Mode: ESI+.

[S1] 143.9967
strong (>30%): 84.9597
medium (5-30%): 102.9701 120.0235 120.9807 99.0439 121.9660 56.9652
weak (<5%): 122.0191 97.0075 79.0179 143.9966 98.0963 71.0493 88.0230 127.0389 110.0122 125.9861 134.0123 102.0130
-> Reads as inorganic or metal-containing ion. Estimated probability 0.80. Elutes at 151 s.

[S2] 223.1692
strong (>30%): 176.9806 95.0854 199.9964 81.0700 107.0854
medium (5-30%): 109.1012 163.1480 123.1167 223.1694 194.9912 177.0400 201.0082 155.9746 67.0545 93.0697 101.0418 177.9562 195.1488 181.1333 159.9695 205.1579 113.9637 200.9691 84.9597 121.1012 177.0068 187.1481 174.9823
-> Composition C14H23O2+; not identified further. Elutes at 151 s.

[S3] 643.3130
strong (>30%): 643.3146 [C26H52NaO16+ precursor] 481.2619 [C20H42NaO11+]
weak (<5%): 89.0596 [C4H9O2+] 482.2685 285.0989 278.9630 67.0194 395.4441
-> Ion formula probably C26H52NaO16+. A better scan would help confirm this. Estimated probability 0.69. Elutes at 152 s.

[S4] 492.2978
strong (>30%): 87.0441 [C4H7O2+]
medium (5-30%): 89.0596 [C4H9O2+] 113.0596 [C6H9O2+] 133.0858 131.0701 [C6H11O3+]
weak (<5%): 73.0286 [C3H5O2+] 175.0965 [C8H15O4+] 95.0490 [C6H7O+] 177.1121 [C8H17O4+] 157.0859 73.0650 117.0909 69.0337 59.0495 447.3484 219.1230 201.1124 88.0471 103.0389 139.0753 439.2552 97.0648 129.0545
-> Tentatively OCCOCCOCCOCCOCCOOCCOCCOCCOCCOCCO or a related isomer (C20H42O12, [M+NH4]+). Likely class: Organooxygen compounds. Estimated probability 0.52. Elutes at 156 s.
Chance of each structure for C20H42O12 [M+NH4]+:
  0.20 OCCOCCOCCOCCOCCOOCCOCCOCCOCCOCCO
  0.80 none of these

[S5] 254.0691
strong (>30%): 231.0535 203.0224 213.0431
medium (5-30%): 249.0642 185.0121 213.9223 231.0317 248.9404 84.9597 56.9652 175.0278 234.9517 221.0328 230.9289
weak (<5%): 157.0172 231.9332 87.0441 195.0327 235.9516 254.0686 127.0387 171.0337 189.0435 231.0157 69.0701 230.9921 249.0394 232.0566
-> Reads as metal adduct ion. Estimated probability 0.53. Elutes at 157 s.

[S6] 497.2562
strong (>30%): 497.2563 [C20H42NaO12+ precursor] 479.2458 [C20H40NaO11+ (H2O lost)]
medium (5-30%): 480.2492
weak (<5%): 171.1380
-> Tentatively OCCOCCOCCOCCOCCOOCCOCCOCCOCCOCCO or a related isomer (C20H42O12, [M+Na]+). This ion alone may not settle the call. Estimated probability 0.52. Elutes at 157 s.

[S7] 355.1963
strong (>30%): 87.0441 [C4H7O2+] 89.0597 [C4H9O2+] 117.0546 [C5H9O3+]
medium (5-30%): 133.0858 59.0495 [C3H7O+] 103.0389 [C4H7O3+] 99.0439 [C5H7O2+] 73.0286 [C3H5O2+]
weak (<5%): 145.0495 150.0548 177.1128 103.0752 311.2054 239.1488 152.0708 130.0651 225.0867 161.0809 131.0699 308.9035 81.0696
-> C15H31O9+; most likely C15H30O9 as [M+H]+. No structure assigned. Estimated probability 0.87. Elutes at 157 s.
Chance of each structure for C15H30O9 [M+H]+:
  0.23 O=C(O)CCOCCOCCOCCOCCOCCOCCO
  0.06 COC(=O)COCCOCCOCCOCCOCCOCCO
  0.71 none of these

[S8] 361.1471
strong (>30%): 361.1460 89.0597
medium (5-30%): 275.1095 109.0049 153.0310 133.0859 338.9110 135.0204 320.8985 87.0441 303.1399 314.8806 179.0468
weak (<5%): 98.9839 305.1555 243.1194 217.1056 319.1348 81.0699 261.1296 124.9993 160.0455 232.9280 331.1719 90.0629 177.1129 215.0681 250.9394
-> Fragments with one fitting formula: 89.0597 C4H9O2+, 87.0441 C4H7O2+. Possible markers: 89.0597 (polyethylene glycol unit). Ranked ion formulas (unconfirmed): C14H26NaO9+, score 0.14. Elutes at 159 s.

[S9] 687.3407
strong (>30%): 687.3406 [C28H56NaO17+ precursor] 525.2874 [C22H46NaO12+]
weak (<5%): 526.2906 89.0596 [C4H9O2+] 133.0857
-> C28H56NaO17+; most likely C28H56O17 as [M+Na]+. No structure assigned. Estimated probability 0.78. Elutes at 159 s.
Chance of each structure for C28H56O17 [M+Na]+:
  0.18 OCCOCCOCCOCCOCCOCCOCCOCCOCCOCCOCCOC1OC(CO)C(O)C(O)C1O (in silico)
  0.82 none of these

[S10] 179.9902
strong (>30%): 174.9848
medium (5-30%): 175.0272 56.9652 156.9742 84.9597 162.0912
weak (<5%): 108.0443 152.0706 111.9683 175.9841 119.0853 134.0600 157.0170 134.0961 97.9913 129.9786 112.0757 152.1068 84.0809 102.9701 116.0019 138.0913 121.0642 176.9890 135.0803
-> Reads as inorganic or metal-containing ion. Estimated probability 0.80. Elutes at 160 s.

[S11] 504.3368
strong (>30%): 89.0597 [C4H9O2+] 133.0858
medium (5-30%): 177.1120 [C8H17O4+] 459.2796 [C20H43O11+ (C2H7N lost)] 87.0440 [C4H7O2+]
weak (<5%): 504.3369 [C22H50NO11+ precursor] 221.1383 131.0701 103.0389 90.0629 175.0962 134.0892 283.1736 415.2542 371.2274 73.0649 492.4037 447.3495 239.1489 117.0910
-> [M+NH4]+ of C22H46O11; best candidate, uncertain: CCOCCOCCOCCOCCOCCOCCOCCOCCOCCOCCO. Estimated probability 0.64. Elutes at 162 s.
Chance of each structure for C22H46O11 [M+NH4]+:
  0.64 CCOCCOCCOCCOCCOCCOCCOCCOCCOCCOCCO
  0.03 OCCOCCOCCOCCOCCCCOCCOCCOCCOCCOCCO
  0.33 none of these

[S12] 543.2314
strong (>30%): 497.2265 [C25H34N2NaO7+ (CH2O2 lost)] 233.0694 277.0952
medium (5-30%): 207.0539 251.0798 163.0276 189.0432 [C11H6N2Na+] 303.1104 [C17H16N2NaO2+] 321.1216 [C17H18N2NaO3+] 498.2307 453.2002
weak (<5%): 259.0850 409.1742 145.0169 347.1378 365.1482 119.0014 181.0379 278.0986 234.0721 100.9909 391.1642 56.9652 84.9113 252.0827
-> Ion formula probably C26H36N2NaO9+. This ion alone may not settle the call. Estimated probability 0.67. Elutes at 162 s.

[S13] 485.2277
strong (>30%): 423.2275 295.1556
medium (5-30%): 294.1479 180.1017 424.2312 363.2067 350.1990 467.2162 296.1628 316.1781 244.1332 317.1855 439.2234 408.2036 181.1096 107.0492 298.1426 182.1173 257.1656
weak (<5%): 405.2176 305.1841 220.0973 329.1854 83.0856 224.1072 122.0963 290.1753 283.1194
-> Neutral losses: H2O to 467.2162. Ranked ion formulas (unconfirmed): C26H33N2O7+, score 0.87. Top candidate: [M+H]+ of C26H32N2O7. If C26H33N2O7+: assigned ions: 467.2162 C26H31N2O6+, 439.2234 C25H31N2O5+, 423.2275 C25H31N2O4+, 405.2176 C25H29N2O3+, 363.2067 C23H27N2O2+, 317.1855 C18H25N2O3+, 305.1841 C17H25N2O3+, 298.1426 C18H20NO3+, 296.1628 C19H22NO2+, 294.1479 C19H20NO2+, 257.1656 C16H21N2O+, 244.1332 C15H18NO2+, 220.0973 C12H14NO3+, 182.1173 C10H16NO2+, 180.1017 C10H14NO2+, 107.0492 C7H7O+. Elutes at 164 s.

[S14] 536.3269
strong (>30%): 87.0441 [C4H7O2+] 89.0597 [C4H9O2+]
medium (5-30%): 133.0857 113.0596 [C6H9O2+] 131.0703 [C6H11O3+] 73.0286 [C3H5O2+] 95.0490 [C6H7O+]
weak (<5%): 157.0861 [C8H13O3+] 177.1120 [C8H17O4+] 129.0545 175.0969 117.0912 447.3483 59.0495 73.0650 219.1231 90.0631 69.0337 201.1122 134.0894 103.0390 88.0475
-> C22H50NO13+; most likely C22H46O13 as [M+NH4]+. No structure assigned. Estimated probability 0.84. Elutes at 165 s.

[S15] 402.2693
strong (>30%): 103.0753 [C5H11O2+] 89.0597 [C4H9O2+] 59.0495 [C3H7O+] 133.0858 147.1014 [C7H15O3+]
medium (5-30%): 385.2431 [C17H37O9+ (NH3 lost)] 177.1119 [C8H17O4+] 87.0440 [C4H7O2+]
weak (<5%): 238.0385 104.0785 73.0650 131.0701 256.0491 117.0908 221.1379 386.2468 107.0704 90.0629 341.2165 134.0889 343.0960 361.1059 402.2668 [C17H40NO9+ precursor] 297.1880 232.9282 60.0529 191.1276
-> [M+NH4]+ of C17H36O9; best candidate, uncertain: COCCOCCOCCOCCOCCOCCOCCOCCO. Likely class: Organooxygen compounds. Estimated probability 0.70. Elutes at 166 s.
Chance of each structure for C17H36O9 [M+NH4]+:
  0.70 COCCOCCOCCOCCOCCOCCOCCOCCO
  0.30 none of these

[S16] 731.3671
strong (>30%): 731.3673 [C30H60NaO18+ precursor] 569.3131 [C24H50NaO13+]
medium (5-30%): 89.0598 [C4H9O2+]
weak (<5%): 133.0857 539.1210 303.0325 81.0336 [C5H5O+] 87.0439 [C4H7O2+] 404.6525 95.0490 [C6H7O+] 547.9721 213.7978 345.9857 255.9834 203.7794 100.9916
-> C30H60NaO18+; most likely C30H60O18 as [M+Na]+. No structure assigned. A better scan would help confirm this. Estimated probability 0.71. Elutes at 166 s.
Chance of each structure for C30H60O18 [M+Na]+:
  0.10 OCCOCCOCCOCCOCCOCCOCCOCCOCCOCCOCCOCCOC1OC(CO)C(O)C(O)C1O (in silico)
  0.90 none of these

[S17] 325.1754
strong (>30%): 164.0705 [C9H10NO2+] 182.0811 [C9H12NO3+]
medium (5-30%): 136.0756 [C8H10NO+] 126.0912 [C7H12NO+] 165.0740
weak (<5%): 183.0846 83.0856 [C6H11+] 87.0440 103.0388 55.0546 131.0699 89.0596 303.0107 57.0340
-> Composition C16H25N2O5+; not identified further. A better scan would help confirm this. Estimated probability 0.97. Elutes at 167 s.

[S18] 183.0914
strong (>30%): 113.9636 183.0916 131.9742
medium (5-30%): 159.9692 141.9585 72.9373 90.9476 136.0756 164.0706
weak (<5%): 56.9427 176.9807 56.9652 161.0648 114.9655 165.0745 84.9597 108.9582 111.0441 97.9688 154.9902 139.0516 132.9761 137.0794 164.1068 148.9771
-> Reads as inorganic or metal-containing ion. Estimated probability 0.80. Elutes at 168 s.

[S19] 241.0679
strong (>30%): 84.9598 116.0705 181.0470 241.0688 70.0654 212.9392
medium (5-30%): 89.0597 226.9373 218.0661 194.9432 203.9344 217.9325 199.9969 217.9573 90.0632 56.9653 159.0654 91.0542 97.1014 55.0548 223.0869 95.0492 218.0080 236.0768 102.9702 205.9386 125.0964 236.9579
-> Neutral losses: C2H4O2 to 181.0470. Fragments with one fitting formula: 95.0492 C6H7O+, 91.0542 C7H7+, 89.0597 C4H9O2+, 70.0654 C4H8N+, 55.0548 C4H7+. Possible markers: 91.0542 (benzyl or tropylium), 89.0597 (polyethylene glycol unit), 70.0654 (proline immonium). Elutes at 168 s.

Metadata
Species: Homo sapiens
Acquired on: Q Exactive
Study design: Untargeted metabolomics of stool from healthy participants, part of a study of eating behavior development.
Method: C18 RP-UHPLC, Q Exactive, positive mode
Extract: ethanol-water (9:1)
Clinical group: healthy
Material: stool
Data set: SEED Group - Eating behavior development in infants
